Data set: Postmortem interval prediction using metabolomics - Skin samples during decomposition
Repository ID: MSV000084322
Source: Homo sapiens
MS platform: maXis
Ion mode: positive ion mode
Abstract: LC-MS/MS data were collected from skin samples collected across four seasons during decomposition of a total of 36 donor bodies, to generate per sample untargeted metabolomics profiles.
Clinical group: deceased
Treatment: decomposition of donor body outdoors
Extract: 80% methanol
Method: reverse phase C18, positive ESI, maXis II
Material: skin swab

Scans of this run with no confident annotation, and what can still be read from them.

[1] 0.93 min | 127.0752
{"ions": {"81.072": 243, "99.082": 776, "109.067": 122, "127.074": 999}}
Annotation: Ion C7H11O2+, likely [M+H]+ of C7H10O2; structure open. A better scan would help confirm this.
Annotated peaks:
m/z 81.072 C6H9+ loss of CH2O2
m/z 99.082 C6H11O+ loss of CO
m/z 127.074 C7H11O2+ (precursor)
Possible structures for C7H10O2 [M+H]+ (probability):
14% 3-ethyl-4-methyl-3H-furan-2-one, CCC1C(=O)OC=C1C
6% 4-hydroxy-2,3-dimethylcyclopent-3-en-1-one, CC1=C(O)CC(=O)C1C
5% 3-Methyl-1,2-cyclohexanedione, CC1CCCC(=O)C1=O
75% not listed

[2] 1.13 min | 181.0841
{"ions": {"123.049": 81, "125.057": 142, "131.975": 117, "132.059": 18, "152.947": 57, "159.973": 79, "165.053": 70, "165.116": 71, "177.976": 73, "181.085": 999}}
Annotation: Tentative composition C10H13O3+. A better scan would help confirm this.

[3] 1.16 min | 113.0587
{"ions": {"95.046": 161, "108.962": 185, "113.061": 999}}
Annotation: Ion formula C6H9O2+; adduct and structure open. A better scan would help confirm this.

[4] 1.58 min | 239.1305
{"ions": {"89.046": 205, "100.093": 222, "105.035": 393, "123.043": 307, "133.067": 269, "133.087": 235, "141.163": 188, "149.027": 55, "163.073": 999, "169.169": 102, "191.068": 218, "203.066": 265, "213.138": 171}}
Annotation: Fragments with one fitting formula: 141.163 C10H21+.

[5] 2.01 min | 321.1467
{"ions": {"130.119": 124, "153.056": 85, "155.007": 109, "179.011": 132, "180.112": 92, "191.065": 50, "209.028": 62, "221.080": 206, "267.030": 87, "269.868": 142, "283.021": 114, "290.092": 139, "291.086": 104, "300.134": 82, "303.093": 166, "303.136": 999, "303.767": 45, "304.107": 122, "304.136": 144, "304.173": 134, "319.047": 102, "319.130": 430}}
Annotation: Candidate ion formulas, none certain: C13H25N2O5S+ 0.12; C16H21N2O5+ 0.10. Precursor loses H2O to 303.136.

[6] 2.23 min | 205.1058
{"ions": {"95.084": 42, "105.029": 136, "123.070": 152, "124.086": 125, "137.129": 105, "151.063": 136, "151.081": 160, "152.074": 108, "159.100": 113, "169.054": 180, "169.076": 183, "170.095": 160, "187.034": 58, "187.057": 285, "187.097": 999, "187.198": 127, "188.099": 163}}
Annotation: Ion formula C9H17O5+; adduct and structure open. A better scan would help confirm this.

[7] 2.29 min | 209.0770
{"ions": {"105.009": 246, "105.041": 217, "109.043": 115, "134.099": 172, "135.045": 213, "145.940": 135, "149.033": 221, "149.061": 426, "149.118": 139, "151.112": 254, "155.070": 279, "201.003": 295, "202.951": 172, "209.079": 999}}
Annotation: Tentative composition C9H14NaO4+. A better scan would help confirm this.

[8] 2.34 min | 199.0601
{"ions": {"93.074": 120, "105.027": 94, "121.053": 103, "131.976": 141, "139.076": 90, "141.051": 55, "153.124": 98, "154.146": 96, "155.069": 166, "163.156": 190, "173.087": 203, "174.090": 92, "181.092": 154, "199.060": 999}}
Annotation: Tentative composition C9H11O5+. A better scan would help confirm this.

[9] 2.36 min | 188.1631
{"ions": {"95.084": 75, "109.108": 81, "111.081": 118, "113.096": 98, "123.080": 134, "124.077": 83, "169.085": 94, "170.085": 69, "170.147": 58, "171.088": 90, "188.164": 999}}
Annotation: Ion formula C10H22NO2+; adduct and structure open. A better scan would help confirm this.

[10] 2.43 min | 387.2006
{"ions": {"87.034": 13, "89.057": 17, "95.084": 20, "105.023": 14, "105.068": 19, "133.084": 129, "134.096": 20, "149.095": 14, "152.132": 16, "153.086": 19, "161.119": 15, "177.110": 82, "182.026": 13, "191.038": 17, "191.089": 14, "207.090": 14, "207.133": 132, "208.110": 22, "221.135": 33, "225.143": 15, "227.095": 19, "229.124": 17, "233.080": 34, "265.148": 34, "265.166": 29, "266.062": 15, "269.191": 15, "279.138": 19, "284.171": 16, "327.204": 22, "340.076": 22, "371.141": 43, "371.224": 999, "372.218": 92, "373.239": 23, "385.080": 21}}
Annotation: Tentative composition C19H31O8+. A better scan would help confirm this. Much of the strong signal is not assigned to this ion.

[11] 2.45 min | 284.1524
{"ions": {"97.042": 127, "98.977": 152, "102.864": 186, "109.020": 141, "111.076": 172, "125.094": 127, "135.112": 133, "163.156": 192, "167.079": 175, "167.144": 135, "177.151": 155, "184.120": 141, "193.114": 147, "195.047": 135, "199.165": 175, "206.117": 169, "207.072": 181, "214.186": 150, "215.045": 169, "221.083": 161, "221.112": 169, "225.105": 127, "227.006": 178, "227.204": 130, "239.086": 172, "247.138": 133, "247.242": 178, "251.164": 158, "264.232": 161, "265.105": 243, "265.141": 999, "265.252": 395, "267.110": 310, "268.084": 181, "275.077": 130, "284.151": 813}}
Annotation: Fragments with one fitting formula: 163.156 C6H19N4O+.

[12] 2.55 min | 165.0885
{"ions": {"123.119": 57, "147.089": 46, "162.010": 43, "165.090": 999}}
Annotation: Tentative composition C10H13O2+. A better scan would help confirm this.

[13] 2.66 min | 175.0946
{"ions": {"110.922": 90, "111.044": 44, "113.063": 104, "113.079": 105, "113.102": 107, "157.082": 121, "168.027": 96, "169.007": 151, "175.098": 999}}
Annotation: Ion formula C8H15O4+; adduct and structure open. A better scan would help confirm this.

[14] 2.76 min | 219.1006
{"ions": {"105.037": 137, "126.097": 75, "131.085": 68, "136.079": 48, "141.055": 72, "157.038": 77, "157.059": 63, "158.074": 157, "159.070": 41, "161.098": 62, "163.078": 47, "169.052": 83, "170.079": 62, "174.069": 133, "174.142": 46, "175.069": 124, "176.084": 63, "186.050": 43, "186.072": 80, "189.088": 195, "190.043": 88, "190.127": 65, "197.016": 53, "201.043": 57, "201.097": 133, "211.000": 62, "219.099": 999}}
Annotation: Ion formula C13H15O3+; adduct and structure open. A better scan would help confirm this.

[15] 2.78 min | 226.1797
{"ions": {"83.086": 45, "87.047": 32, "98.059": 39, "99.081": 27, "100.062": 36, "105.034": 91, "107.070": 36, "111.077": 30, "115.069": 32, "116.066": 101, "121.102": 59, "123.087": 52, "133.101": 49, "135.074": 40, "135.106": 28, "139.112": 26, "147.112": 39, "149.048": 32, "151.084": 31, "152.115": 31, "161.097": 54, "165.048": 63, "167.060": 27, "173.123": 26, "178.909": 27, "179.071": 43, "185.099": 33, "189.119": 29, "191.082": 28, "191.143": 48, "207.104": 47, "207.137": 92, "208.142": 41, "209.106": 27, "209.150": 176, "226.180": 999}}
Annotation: Tentative composition C13H24NO2+.

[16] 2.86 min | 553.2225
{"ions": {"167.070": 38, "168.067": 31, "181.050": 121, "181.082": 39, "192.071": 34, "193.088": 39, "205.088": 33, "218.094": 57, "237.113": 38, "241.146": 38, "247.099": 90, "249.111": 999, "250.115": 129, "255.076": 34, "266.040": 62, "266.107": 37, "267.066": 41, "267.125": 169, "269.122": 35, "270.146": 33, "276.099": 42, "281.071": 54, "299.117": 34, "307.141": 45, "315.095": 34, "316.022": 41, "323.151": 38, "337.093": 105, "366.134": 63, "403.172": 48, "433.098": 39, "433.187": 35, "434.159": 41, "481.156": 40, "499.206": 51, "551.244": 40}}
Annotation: Tentative composition C27H37O12+. This ion alone may not settle the call.
Annotated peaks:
m/z 181.050 C9H9O4+
m/z 247.099 C14H15O4+
m/z 249.111 C14H17O4+
m/z 267.066 C16H11O4+
m/z 267.125 C14H19O5+
m/z 307.141 C13H23O8+
m/z 337.093 C16H17O8+
m/z 403.172 C22H27O7+
